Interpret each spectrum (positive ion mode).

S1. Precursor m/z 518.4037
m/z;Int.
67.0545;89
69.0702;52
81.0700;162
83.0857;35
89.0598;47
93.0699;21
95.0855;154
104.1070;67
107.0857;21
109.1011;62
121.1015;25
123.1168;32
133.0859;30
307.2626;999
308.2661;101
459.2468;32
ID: Assigned ions: 109.1011 C8H13+, 95.0855 C7H11+, 81.0700 C6H9+, 67.0545 C5H7+. Likely formula C28H52O7 ([M+NH4]+, ion C28H56NO7+). Some main peaks are unassigned, so the spectrum may be mixed. Retention time: 7.9 min.

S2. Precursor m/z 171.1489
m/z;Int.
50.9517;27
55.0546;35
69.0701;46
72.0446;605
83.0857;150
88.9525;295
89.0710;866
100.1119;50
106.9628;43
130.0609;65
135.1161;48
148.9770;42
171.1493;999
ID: Fragment formulas: 100.1119 C6H14N+, 89.0710 C3H9N2O+, 83.0857 C6H11+, 72.0446 C3H6NO+. Tentatively 3-Cyclohexyl-1,1-dimethylurea, CN(C)C(=O)NC1CCCCC1 (C9H18N2O, [M+H]+). Retention time: 7.9 min.
Ranked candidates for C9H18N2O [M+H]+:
  3-Cyclohexyl-1,1-dimethylurea, CN(C)C(=O)NC1CCCCC1 (0.55)
  not listed (0.45)

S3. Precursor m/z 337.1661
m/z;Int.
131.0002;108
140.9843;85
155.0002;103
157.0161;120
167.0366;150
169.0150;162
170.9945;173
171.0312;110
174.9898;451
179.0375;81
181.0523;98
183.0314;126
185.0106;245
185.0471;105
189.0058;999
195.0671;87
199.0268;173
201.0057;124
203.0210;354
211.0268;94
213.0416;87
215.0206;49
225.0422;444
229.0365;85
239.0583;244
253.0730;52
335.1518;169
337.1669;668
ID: Likely metal adduct ion. Retention time: 7.9 min.

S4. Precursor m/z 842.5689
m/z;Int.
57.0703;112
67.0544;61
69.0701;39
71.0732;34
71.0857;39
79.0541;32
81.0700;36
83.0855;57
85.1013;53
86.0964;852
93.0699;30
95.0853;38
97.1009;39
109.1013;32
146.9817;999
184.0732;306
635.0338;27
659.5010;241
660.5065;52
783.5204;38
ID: Main product ions: 146.9817 C2H5NaO4P+, 86.0964 C5H12N+. Likely formula C47H82NO8P ([M+Na]+, ion C47H82NNaO8P+). Retention time: 7.9 min.

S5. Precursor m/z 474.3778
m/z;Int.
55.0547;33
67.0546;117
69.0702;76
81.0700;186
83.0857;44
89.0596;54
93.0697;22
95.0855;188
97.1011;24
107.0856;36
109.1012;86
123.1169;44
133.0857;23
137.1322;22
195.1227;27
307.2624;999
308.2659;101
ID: Peaks explained: 95.0855 C7H11+, 81.0700 C6H9+, 67.0546 C5H7+. Likely formula C26H48O6 ([M+NH4]+, ion C26H52NO6+). Some main peaks are unassigned, so the spectrum may be mixed. Retention time: 7.9 min.

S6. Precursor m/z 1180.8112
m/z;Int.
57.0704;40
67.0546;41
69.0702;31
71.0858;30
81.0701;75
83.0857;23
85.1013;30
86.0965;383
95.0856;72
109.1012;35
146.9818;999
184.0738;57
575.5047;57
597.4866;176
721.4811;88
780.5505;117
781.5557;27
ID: Fragments with one fitting formula: 95.0856 C7H11+, 86.0965 C5H12N+, 81.0701 C6H9+. Retention time: 8.0 min.

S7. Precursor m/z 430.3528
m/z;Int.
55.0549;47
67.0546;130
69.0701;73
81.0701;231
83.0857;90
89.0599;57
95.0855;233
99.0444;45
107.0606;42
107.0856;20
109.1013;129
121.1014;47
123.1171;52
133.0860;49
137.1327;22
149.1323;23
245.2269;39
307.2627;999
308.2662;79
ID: Peaks explained: 109.1013 C8H13+, 95.0855 C7H11+, 81.0701 C6H9+, 67.0546 C5H7+. Ion formula C24H48NO5+; adduct and structure open. Some main peaks are unassigned, so the spectrum may be mixed. Retention time: 8.0 min.

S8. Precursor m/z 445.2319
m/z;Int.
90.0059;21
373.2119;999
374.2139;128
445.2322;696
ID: Tentative composition C20H39NaO7P+. Retention time: 8.0 min.
Ranked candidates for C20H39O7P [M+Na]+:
  [hydroxy-(1-hydroxy-2-oxopropoxy)phosphoryl] heptadecanoate, CCCCCCCCCCCCCCCCC(=O)OP(=O)(O)OC(O)C(C)=O (0.10)
  not listed (0.90)

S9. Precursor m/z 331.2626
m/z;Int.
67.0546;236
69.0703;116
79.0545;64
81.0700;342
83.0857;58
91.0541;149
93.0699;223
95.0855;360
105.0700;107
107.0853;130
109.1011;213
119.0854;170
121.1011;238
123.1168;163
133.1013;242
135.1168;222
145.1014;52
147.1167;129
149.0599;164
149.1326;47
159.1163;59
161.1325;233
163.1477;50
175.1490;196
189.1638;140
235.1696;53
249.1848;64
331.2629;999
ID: Fragment formulas: 161.1325 C12H17+, 133.1013 C10H13+, 121.1011 C9H13+, 95.0855 C7H11+, 81.0700 C6H9+, 67.0546 C5H7+. A weak lead: FA 22:4;O, C22H36O3, [M+H-H2O]+. Retention time: 8.0 min.

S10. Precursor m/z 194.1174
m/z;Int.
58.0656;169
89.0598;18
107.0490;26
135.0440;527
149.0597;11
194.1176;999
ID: Precursor loses C3H9N to 135.0440. Main product ions: 135.0440 C8H7O2+, 107.0490 C7H7O+, 58.0656 C3H8N+. Tentatively (4-carboxyphenyl)methyl-trimethylazanium, C[N+](C)(C)Cc1ccc(C(=O)O)cc1 (C11H16NO2, [M]+). Retention time: 8.0 min.
Ranked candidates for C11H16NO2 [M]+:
  (4-carboxyphenyl)methyl-trimethylazanium, C[N+](C)(C)Cc1ccc(C(=O)O)cc1 (0.58)
  (3-carboxyphenyl)methyl-trimethylazanium, C[N+](C)(C)Cc1cccc(C(=O)O)c1 (0.06)
  not listed (0.36)

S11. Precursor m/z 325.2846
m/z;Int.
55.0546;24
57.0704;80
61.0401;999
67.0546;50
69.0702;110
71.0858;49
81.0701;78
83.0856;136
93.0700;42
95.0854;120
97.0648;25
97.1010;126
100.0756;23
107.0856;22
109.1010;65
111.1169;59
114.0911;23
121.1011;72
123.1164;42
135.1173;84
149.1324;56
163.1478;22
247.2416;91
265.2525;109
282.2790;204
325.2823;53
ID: Precursor loses HNCO to 282.2790. Fragments: 282.2790 C18H36NO+, 97.1010 C7H13+, 95.0854 C7H11+, 83.0856 C6H11+. Tentatively N-carbamoyloctadec-9-enamide, CCCCCCCCC=CCCCCCCCC(=O)NC(N)=O or a related isomer (C19H36N2O2, [M+H]+). Retention time: 8.0 min.
Ranked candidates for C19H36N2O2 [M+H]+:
  N-carbamoyloctadec-9-enamide, CCCCCCCCC=CCCCCCCCC(=O)NC(N)=O (0.61)
  not listed (0.39)

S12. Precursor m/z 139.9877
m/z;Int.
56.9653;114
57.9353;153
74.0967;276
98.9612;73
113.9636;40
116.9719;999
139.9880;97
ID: Likely inorganic or metal-containing ion. This scan alone may not settle the call. Retention time: 8.0 min.

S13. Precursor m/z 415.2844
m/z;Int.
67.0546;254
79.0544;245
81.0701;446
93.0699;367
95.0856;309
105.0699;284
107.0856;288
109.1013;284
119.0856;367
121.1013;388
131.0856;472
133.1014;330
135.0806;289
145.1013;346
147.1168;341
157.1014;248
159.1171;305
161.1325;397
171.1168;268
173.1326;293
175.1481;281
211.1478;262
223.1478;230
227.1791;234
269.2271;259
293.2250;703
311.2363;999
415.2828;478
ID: Precursor loses C6H10O4 to 269.2271. Fragment formulas: 311.2363 C22H31O+, 293.2250 C22H29+. Tentative composition C26H39O4+. Retention time: 8.0 min.

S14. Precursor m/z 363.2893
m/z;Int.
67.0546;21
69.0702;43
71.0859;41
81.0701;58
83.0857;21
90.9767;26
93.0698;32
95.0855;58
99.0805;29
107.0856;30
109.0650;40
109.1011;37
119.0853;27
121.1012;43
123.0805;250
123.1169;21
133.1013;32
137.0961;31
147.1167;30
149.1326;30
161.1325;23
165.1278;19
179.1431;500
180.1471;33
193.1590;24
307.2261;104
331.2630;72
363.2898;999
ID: Precursor loses CH4O to 331.2630, C4H8 to 307.2261. Fragment formulas: 331.2630 C22H35O2+, 307.2261 C19H31O3+, 179.1431 C12H19O+, 123.0805 C8H11O+. Tentatively methyl 11-(3,4-dimethyl-5-pentylfuran-2-yl)undec-10-enoate, CCCCCc1oc(C=CCCCCCCCCC(=O)OC)c(C)c1C or a related isomer (C23H38O3, [M+H]+). Class: Fatty Acyls. Retention time: 8.0 min.
Ranked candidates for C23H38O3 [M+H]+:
  methyl 11-(3,4-dimethyl-5-pentylfuran-2-yl)undec-10-enoate, CCCCCc1oc(C=CCCCCCCCCC(=O)OC)c(C)c1C (0.56)
  not listed (0.44)

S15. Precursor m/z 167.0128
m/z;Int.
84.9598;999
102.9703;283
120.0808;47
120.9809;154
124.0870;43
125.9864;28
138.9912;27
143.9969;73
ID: Likely inorganic or metal-containing ion. Retention time: 8.0 min.

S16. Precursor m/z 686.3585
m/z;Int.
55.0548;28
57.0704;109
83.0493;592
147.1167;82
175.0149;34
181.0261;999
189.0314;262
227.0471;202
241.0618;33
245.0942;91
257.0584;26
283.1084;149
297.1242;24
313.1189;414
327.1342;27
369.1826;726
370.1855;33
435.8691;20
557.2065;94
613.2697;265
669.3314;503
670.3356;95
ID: Precursor loses NH3 to 669.3314. Main product ions: 669.3314 C34H55O9P2+, 613.2697 C30H47O9P2+, 369.1826 C19H30O5P+, 313.1189 C15H22O5P+, 181.0261 C5H10O5P+, 83.0493 C5H7O+. Likely formula C34H54O9P2 ([M+NH4]+, ion C34H58NO9P2+). Retention time: 8.0 min.

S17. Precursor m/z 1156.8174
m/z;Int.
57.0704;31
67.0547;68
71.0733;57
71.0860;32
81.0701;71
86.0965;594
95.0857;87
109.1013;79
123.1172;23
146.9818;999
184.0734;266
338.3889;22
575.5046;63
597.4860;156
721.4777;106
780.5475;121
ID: Fragments with one fitting formula: 109.1013 C8H13+, 95.0857 C7H11+, 86.0965 C5H12N+, 81.0701 C6H9+, 67.0547 C5H7+. Retention time: 8.1 min.

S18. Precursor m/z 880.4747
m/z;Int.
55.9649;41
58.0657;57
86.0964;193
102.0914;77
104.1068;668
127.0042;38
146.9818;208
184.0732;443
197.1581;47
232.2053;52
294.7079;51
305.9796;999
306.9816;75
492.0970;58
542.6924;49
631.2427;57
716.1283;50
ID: Fragments with one fitting formula: 104.1068 C5H14NO+, 102.0914 C5H12NO+, 86.0964 C5H12N+, 58.0657 C3H8N+. Possible markers: 104.1068 (choline). Retention time: 8.1 min.

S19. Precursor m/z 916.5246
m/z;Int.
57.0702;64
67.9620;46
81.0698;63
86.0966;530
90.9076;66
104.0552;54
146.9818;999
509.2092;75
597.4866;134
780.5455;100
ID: Fragments with one fitting formula: 86.0966 C5H12N+, 81.0698 C6H9+, 57.0702 C4H9+. Possible markers: 86.0966 (leucine or isoleucine immonium). Retention time: 8.1 min.
